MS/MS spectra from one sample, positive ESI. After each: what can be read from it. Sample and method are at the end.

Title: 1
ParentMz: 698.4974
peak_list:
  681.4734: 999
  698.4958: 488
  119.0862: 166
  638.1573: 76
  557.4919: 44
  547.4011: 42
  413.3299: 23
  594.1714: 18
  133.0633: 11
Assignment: Tentative composition C42H68NO7+. Estimated probability 0.58. Retention 368 s.
Ranked candidates for C42H64O7 [M+NH4]+: CCCCCCCCCCCCCCCCCC(=O)OCC(O)C1OC(c2ccc(C)c(C)c2)OC2COC(c3ccc(C)c(C)c3)OC21, p=14% | none of these, p=86%

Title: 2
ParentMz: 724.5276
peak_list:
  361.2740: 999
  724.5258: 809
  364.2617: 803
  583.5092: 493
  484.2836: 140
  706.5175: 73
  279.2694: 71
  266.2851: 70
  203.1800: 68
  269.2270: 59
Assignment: Tentatively the lipid PE O-36:5 (C41H74NO7P, [M+H]+). Estimated probability 0.59. Retention 401 s.

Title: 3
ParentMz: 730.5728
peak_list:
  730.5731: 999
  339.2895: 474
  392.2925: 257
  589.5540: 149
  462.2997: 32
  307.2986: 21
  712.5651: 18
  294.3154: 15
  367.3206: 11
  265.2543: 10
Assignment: Tentatively the lipid PE O-36:2 (C41H80NO7P, [M+H]+). Estimated probability 0.55. Retention 467 s.

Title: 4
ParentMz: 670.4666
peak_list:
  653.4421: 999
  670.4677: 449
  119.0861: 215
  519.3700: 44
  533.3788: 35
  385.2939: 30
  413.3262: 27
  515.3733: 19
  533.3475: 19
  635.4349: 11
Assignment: Ion C40H64NO7+, likely [M+NH4]+ of C40H60O7; structure open. Estimated probability 0.79. Retention 322 s.
Ranked candidates for C40H60O7 [M+NH4]+: CCCCCCCCCCCCCCCCCC(=O)OCC(O)C1OC(c2ccc(C)cc2)OC2COC(c3ccc(C)cc3)OC21, p=30% | CCCCCCCCCCCCCCCCCC(=O)OCC(O)C1OC(c2ccc(C)c(C)c2)OC2COC(c3ccccc3)OC21 (in silico), p=3% | CCCCCCCCCCCCCCCC(=O)OCC(O)C1OC(c2ccc(CC)cc2)OC2COC(c3ccc(CC)cc3)OC21 (in silico), p=3% | none of these, p=64%

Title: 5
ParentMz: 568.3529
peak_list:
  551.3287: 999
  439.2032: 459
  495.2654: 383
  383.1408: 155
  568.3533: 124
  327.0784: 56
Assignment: Main product ions: 551.3287 C34H48O4P+, 495.2654 C30H40O4P+, 439.2032 C26H32O4P+. Ion C34H51NO4P+, likely [M+NH4]+ of C34H47O4P; structure open. Estimated probability 0.90. Retention 337 s.
Ranked candidates for C34H47O4P [M+NH4]+: bis(2,4-ditert-butylphenyl) phenyl phosphate, CC(C)(C)c1ccc(OP(=O)(Oc2ccccc2)Oc2ccc(C(C)(C)C)cc2C(C)(C)C)c(C(C)(C)C)c1, p=22% | CC(C)(C)c1ccc(OP(=O)(Oc2ccc(C(C)(C)C)cc2)Oc2ccc(C(C)(C)C)cc2C(C)(C)C)cc1 (in silico), p=12% | none of these, p=66%

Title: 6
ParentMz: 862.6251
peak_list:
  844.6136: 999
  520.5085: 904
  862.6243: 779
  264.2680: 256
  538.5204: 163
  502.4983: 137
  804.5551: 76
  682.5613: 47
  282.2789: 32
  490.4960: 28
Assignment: Tentatively the lipid Hex2Cer 34:1;O2 (C46H87NO13, [M+H]+). Estimated probability 0.67. Retention 351 s.

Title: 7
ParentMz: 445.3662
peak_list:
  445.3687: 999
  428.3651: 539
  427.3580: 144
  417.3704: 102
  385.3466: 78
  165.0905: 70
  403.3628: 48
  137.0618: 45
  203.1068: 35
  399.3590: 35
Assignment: Tentative composition C29H49O3+. Estimated probability 0.80. Retention 345 s.

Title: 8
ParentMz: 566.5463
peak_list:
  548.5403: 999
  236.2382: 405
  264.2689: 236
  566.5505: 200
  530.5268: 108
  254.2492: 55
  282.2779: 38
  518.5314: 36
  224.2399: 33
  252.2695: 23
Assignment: Fragments: 548.5403 C36H70NO2+, 236.2382 C16H30N+. Tentatively the lipid Cer 36:1;O2 (C36H71NO3, [M+H]+). Estimated probability 0.64. Retention 446 s.

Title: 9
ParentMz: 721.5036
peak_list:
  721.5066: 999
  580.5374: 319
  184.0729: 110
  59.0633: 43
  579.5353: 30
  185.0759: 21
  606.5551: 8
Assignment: Tentative composition C44H70N2O4P+. This ion alone may not settle the call. Retention 457 s.

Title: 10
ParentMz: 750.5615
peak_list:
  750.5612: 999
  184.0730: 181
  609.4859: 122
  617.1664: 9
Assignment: Tentatively the lipid PS O-34:0 (C40H80NO9P, [M+H]+). Estimated probability 0.63. Retention 356 s.

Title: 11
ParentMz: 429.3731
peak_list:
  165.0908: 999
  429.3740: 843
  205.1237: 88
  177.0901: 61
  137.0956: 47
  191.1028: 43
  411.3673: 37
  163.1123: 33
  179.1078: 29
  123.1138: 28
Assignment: Ion C29H49O2+, likely [M+H]+ of C29H48O2; structure open. Class: Prenol lipids. A better scan would help confirm this. Estimated probability 0.79. Retention 319 s.
Ranked candidates for C29H48O2 [M+H]+: Cc1c(C)c2c(c(C)c1O)CCC(C)(C=CCC(C)CCCC(C)CCCC(C)C)O2, p=17% | Cc1c(C)c2c(c(C)c1O)CCC(C)(CCCC(C)CCCC(C)CCC1CC1C)O2, p=5% | C=C(C)C(CCC(C)CCCC(C)C)CCC1(C)CCc2c(C)c(O)c(C)c(C)c2O1, p=4% | CCCCCCCCCCCCCC=CCC1(C)CCc2c(C)c(O)c(C)c(C)c2O1, p=3% | none of these, p=71%

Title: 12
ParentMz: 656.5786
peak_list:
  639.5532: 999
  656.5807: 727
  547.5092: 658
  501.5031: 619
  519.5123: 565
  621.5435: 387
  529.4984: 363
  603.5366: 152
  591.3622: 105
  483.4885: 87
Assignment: Tentatively the lipid FA 39:2;O4 (C39H74O6, [M+NH4]+). Estimated probability 0.55. Retention 347 s.

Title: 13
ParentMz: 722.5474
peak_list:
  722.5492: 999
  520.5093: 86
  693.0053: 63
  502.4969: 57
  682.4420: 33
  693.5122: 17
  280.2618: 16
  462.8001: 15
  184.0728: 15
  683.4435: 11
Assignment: Tentative composition C40H78NNaO6P+. This ion alone may not settle the call. Estimated probability 0.87. Retention 355 s.

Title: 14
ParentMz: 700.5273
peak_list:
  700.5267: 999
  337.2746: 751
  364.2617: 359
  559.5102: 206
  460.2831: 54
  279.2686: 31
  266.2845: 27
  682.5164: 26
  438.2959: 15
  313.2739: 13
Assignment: Main product ions: 559.5102 C37H67O3+, 460.2831 C23H43NO6P+, 337.2746 C21H37O3+. Tentatively the lipid PE O-34:3 (C39H74NO7P, [M+H]+). Estimated probability 0.58. Retention 406 s.

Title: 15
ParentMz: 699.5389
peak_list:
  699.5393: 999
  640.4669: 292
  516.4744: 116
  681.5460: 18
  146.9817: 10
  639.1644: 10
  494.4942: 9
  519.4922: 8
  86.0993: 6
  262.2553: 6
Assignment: Ion C37H77N2NaO6P+, likely [M+Na]+ of C37H77N2O6P; structure open. Estimated probability 0.96. Retention 333 s.

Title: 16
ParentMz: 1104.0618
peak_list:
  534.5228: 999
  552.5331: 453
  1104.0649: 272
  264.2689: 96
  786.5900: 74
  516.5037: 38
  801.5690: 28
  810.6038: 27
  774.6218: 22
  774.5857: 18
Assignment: Tentative composition C70H139N2O6+. Much of the strong signal is not assigned to this ion. Retention 430 s.

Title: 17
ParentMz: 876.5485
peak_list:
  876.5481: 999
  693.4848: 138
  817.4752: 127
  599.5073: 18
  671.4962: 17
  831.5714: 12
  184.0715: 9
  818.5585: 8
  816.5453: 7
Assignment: Ion C50H80NNaO8P+, likely [M+Na]+ of C50H80NO8P; structure open. Class: Glycerophospholipids. Estimated probability 0.90. Retention 349 s.

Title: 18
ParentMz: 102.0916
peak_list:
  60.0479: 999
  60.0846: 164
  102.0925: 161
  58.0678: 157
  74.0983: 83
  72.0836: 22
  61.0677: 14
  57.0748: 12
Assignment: Tentative composition C5H12NO+. Much of the strong signal is not assigned to this ion. Retention 311 s.

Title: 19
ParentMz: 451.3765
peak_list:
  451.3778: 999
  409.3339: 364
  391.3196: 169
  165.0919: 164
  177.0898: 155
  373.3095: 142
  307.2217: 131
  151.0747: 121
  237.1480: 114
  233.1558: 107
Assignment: Tentative formulas, best first: C28H51O4+ 0.39. Low-mass fragments fit 165.0919 C10H13O2+. Retention 332 s.

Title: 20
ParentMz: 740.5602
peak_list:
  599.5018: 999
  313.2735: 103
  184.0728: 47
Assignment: Tentative composition C42H79NO7P+. A better scan would help confirm this. Estimated probability 0.85. Retention 379 s.

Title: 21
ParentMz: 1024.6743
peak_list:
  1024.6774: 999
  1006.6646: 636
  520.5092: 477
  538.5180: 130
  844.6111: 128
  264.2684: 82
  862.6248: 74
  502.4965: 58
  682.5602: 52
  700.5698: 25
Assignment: [M+H]+ of C52H97NO18; a weak lead is iGb3Cer d18:1/16:0, CCCCCCCCCCCCCC=CC(O)C(COC1OC(CO)C(OC2OC(CO)C(O)C(OC3OC(CO)C(O)C(O)C3O)C2O)C(O)C1O)NC(=O)CCCCCCCCCCCCCCC or something close to it. Class: Sphingolipids. Estimated probability 0.53. Retention 342 s.
Ranked candidates for C52H97NO18 [M+H]+: CCCCCCCCCCCCCC=CC(O)C(COC1OC(CO)C(OC2OC(CO)C(OC3OC(CO)C(O)C(O)C3O)C(O)C2O)C(O)C1O)NC(=O)CCCCCCCCCCCCCCC, p=27% | iGb3Cer d18:1/16:0, CCCCCCCCCCCCCC=CC(O)C(COC1OC(CO)C(OC2OC(CO)C(O)C(OC3OC(CO)C(O)C(O)C3O)C2O)C(O)C1O)NC(=O)CCCCCCCCCCCCCCC, p=7% | CCCCCCCCCCCCCC=CC(O)C(COC1OC(COC2OC(COC3OC(CO)C(O)C(O)C3O)C(O)C(O)C2O)C(O)C(O)C1O)NC(=O)CCCCCCCCCCCCCCC, p=4% | none of these, p=62%

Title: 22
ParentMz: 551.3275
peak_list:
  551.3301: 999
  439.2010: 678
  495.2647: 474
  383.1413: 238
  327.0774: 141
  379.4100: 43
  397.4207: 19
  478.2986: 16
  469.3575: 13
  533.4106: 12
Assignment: Peaks explained: 495.2647 C30H40O4P+, 439.2010 C26H32O4P+, 383.1413 C22H24O4P+, 327.0774 C18H16O4P+. Tentatively bis(2,4-ditert-butylphenyl) phenyl phosphate, CC(C)(C)c1ccc(OP(=O)(Oc2ccccc2)Oc2ccc(C(C)(C)C)cc2C(C)(C)C)c(C(C)(C)C)c1 (C34H47O4P, [M+H]+). Class: Organic phosphoric acids and derivatives. Estimated probability 0.55. Retention 337 s.
Ranked candidates for C34H47O4P [M+H]+: bis(2,4-ditert-butylphenyl) phenyl phosphate, CC(C)(C)c1ccc(OP(=O)(Oc2ccccc2)Oc2ccc(C(C)(C)C)cc2C(C)(C)C)c(C(C)(C)C)c1, p=55% | none of these, p=45%

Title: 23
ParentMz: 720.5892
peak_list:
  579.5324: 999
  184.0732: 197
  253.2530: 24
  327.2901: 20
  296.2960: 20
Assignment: Tentatively the lipid PC O-32:0 (C40H83NO7P, [M]+). Estimated probability 0.53. Retention 437 s.

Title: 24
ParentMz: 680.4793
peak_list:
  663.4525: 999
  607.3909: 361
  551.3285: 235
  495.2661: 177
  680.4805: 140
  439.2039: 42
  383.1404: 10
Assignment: Likely Tris(2,4-di-tert-butylphenyl)phosphate, CC(C)(C)c1ccc(OP(=O)(Oc2ccc(C(C)(C)C)cc2C(C)(C)C)Oc2ccc(C(C)(C)C)cc2C(C)(C)C)c(C(C)(C)C)c1 or a close isomer (C42H63O4P, [M+NH4]+). Class: Organic phosphoric acids and derivatives. Estimated probability 0.78. Retention 455 s.
Ranked candidates for C42H63O4P [M+NH4]+: Tris(2,4-di-tert-butylphenyl)phosphate, CC(C)(C)c1ccc(OP(=O)(Oc2ccc(C(C)(C)C)cc2C(C)(C)C)Oc2ccc(C(C)(C)C)cc2C(C)(C)C)c(C(C)(C)C)c1, p=46% | tris(3,5-ditert-butylphenyl) phosphate, CC(C)(C)c1cc(OP(=O)(Oc2cc(C(C)(C)C)cc(C(C)(C)C)c2)Oc2cc(C(C)(C)C)cc(C(C)(C)C)c2)cc(C(C)(C)C)c1, p=4% | none of these, p=50%

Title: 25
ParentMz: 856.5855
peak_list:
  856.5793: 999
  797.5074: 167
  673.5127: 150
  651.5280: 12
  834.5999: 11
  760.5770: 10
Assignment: Ion C48H84NNaO8P+, likely [M+Na]+ of C48H84NO8P; structure open. Class: Glycerophospholipids. Estimated probability 0.88. Retention 412 s.

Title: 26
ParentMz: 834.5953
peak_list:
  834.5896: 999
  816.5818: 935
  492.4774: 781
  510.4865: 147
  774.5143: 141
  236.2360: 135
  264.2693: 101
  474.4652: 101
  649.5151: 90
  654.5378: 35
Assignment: Tentatively the lipid Hex2Cer 32:1;O2 (C44H83NO13, [M+H]+). Estimated probability 0.57. Retention 311 s.

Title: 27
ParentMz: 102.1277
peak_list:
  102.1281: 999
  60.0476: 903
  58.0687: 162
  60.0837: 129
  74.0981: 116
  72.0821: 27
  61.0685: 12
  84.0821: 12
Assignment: Tentative composition C6H16N+. Much of the strong signal is not assigned to this ion. Retention 472 s.

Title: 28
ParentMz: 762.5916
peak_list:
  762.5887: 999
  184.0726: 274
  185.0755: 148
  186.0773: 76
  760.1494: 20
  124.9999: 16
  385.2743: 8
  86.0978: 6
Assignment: Likely the lipid PC 34:1 (C42H82NO8P, [M+H]+). The selected precursor is its M+2 isotope peak. Estimated probability 0.71. Retention 414 s.

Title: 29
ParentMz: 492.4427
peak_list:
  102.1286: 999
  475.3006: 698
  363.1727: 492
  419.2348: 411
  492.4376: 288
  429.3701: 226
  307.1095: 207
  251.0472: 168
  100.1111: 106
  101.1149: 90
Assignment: Low-mass fragments fit 102.1286 C6H16N+. Retention 330 s.

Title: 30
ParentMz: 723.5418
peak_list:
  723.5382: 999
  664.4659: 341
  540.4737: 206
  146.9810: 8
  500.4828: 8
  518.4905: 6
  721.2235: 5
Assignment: Peaks explained: 664.4659 C36H68NNaO6P+, 540.4737 C34H63NNaO2+. Tentatively the lipid SM 34:2;O2 (C39H77N2O6P, [M+Na]+). Estimated probability 0.55. Retention 321 s.

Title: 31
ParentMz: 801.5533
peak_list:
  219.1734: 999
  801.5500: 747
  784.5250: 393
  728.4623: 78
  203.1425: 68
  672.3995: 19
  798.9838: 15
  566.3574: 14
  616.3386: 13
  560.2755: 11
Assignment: Tentatively Irganox 3114, CC(C)(C)c1cc(Cn2c(=O)n(Cc3cc(C(C)(C)C)c(O)c(C(C)(C)C)c3)c(=O)n(Cc3cc(C(C)(C)C)c(O)c(C(C)(C)C)c3)c2=O)cc(C(C)(C)C)c1O (C48H69N3O6, [M+NH4]+). Class: Benzene and substituted derivatives. Estimated probability 0.66. Retention 331 s.
Ranked candidates for C48H69N3O6 [M+NH4]+: Irganox 3114, CC(C)(C)c1cc(Cn2c(=O)n(Cc3cc(C(C)(C)C)c(O)c(C(C)(C)C)c3)c(=O)n(Cc3cc(C(C)(C)C)c(O)c(C(C)(C)C)c3)c2=O)cc(C(C)(C)C)c1O, p=66% | none of these, p=34%

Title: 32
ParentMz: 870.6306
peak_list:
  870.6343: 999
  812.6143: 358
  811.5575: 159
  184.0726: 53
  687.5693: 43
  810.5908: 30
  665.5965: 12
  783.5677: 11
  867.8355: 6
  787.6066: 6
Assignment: Tentative composition C50H90NNaO7P+. Retention 460 s.

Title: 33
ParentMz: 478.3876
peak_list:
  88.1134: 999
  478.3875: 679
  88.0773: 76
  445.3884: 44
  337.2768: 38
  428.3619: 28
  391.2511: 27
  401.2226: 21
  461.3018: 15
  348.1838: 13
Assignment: Tentative composition C29H52NO4+. A better scan would help confirm this. Retention 436 s.

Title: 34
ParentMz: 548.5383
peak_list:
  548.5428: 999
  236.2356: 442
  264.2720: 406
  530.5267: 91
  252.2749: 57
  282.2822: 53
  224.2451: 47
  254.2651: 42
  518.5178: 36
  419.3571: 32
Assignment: Tentative composition C36H70NO2+. This ion alone may not settle the call. Retention 446 s.

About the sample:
Species: Homo sapiens
Method: positive mode
Material: postmortem serum
Clinical group: Sudden Infant Death Syndrome
Dataset: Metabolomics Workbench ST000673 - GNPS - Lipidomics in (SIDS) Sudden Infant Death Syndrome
